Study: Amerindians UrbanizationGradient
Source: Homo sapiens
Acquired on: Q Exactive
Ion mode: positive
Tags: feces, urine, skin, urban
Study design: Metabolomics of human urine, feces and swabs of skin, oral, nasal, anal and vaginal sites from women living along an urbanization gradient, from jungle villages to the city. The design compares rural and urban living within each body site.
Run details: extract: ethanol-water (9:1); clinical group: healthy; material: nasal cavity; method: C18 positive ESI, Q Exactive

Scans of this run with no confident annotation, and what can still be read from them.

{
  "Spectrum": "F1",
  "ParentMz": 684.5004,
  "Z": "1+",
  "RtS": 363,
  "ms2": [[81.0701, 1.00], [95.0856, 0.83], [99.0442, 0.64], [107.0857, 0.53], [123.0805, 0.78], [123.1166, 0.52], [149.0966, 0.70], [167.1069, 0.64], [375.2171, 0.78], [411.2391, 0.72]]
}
Fragments with one fitting formula: 149.0966 C10H13O+, 123.1166 C9H15+, 107.0857 C8H11+, 99.0442 C5H7O2+, 95.0856 C7H11+, 81.0701 C6H9+.

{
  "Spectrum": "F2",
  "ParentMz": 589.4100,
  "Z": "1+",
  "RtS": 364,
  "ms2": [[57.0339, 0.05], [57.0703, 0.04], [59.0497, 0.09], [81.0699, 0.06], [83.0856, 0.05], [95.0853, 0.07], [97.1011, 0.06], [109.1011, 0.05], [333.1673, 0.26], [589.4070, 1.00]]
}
Tentative composition C33H58NaO7+. A better scan would help confirm this.
Peak formulas, by exact mass: m/z 57.0339 C3H5O+ | m/z 57.0703 C4H9+ | m/z 59.0497 C3H7O+ | m/z 81.0699 C6H9+ | m/z 83.0856 C6H11+ | m/z 95.0853 C7H11+ | m/z 97.1011 C7H13+ | m/z 109.1011 C8H13+ | m/z 333.1673 C17H26NaO5+ | m/z 589.4070 C33H58NaO7+ precursor

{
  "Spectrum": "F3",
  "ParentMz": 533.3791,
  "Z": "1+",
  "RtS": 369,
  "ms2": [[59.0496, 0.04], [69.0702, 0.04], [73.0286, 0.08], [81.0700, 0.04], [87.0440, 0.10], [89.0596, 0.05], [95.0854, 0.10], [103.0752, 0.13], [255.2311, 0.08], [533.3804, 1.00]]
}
C30H54NaO6+; most likely C30H54O6 as [M+Na]+. No structure assigned. This ion alone may not settle the call.
Peak formulas, by exact mass: m/z 59.0496 C3H7O+ | m/z 69.0702 C5H9+ | m/z 73.0286 C3H5O2+ | m/z 81.0700 C6H9+ | m/z 87.0440 C4H7O2+ | m/z 95.0854 C7H11+ | m/z 103.0752 C5H11O2+ | m/z 255.2311 C16H31O2+ | m/z 533.3804 C30H54NaO6+ precursor

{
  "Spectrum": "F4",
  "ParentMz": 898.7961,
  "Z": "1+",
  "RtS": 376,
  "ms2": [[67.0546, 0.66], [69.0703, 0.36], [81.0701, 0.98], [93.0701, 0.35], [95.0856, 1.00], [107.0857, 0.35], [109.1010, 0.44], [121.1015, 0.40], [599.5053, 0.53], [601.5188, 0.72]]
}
Fragments with one fitting formula: 109.1010 C8H13+, 107.0857 C8H11+, 95.0856 C7H11+, 93.0701 C7H9+, 81.0701 C6H9+, 69.0703 C5H9+, 67.0546 C5H7+.

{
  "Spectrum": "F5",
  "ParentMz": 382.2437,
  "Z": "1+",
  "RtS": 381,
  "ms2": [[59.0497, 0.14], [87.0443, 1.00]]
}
C17H36NO8+; most likely C17H32O8 as [M+NH4]+. No structure assigned. A better scan would help confirm this.
Peak formulas, by exact mass: m/z 59.0497 C3H7O+ | m/z 87.0443 C4H7O2+

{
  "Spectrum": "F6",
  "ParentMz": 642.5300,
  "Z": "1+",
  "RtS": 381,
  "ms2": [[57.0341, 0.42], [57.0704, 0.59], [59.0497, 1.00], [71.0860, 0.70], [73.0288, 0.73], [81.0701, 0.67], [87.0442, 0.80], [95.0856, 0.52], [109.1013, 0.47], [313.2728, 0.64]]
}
Tentative composition C37H72NO7+.
Peak formulas, by exact mass: m/z 57.0341 C3H5O+ | m/z 57.0704 C4H9+ | m/z 59.0497 C3H7O+ | m/z 71.0860 C5H11+ | m/z 73.0288 C3H5O2+ | m/z 81.0701 C6H9+ | m/z 87.0442 C4H7O2+ | m/z 95.0856 C7H11+ | m/z 109.1013 C8H13+ | m/z 313.2728 C19H37O3+

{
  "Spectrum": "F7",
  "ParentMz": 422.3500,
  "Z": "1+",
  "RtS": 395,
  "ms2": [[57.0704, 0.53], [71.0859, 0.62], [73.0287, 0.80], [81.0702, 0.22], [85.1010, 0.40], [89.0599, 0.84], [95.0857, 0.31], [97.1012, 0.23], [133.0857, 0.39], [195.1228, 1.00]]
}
C22H48NO6+; most likely C22H44O6 as [M+NH4]+. No structure assigned. Likely class: Carboxylic acids and derivatives.
Peak formulas, by exact mass: m/z 57.0704 C4H9+ | m/z 71.0859 C5H11+ | m/z 73.0287 C3H5O2+ | m/z 81.0702 C6H9+ | m/z 85.1010 C6H13+ | m/z 95.0857 C7H11+ | m/z 97.1012 C7H13+ | m/z 195.1228 C8H19O5+
Chance of each structure for C22H44O6 [M+NH4]+: 0.20 CCCCCCCCCCCCCOCCOCCOCCOCCOC=O (in silico) | 0.80 none of these

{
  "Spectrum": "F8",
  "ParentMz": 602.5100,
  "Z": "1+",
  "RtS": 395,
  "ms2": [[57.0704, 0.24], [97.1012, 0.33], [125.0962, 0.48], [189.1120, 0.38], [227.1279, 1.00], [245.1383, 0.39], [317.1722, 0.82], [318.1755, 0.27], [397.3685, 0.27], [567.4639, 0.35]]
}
Fragments with one fitting formula: 97.1012 C7H13+, 57.0704 C4H9+. Tentative formulas, best first: C33H68N3O6+ (95% of fragment height).
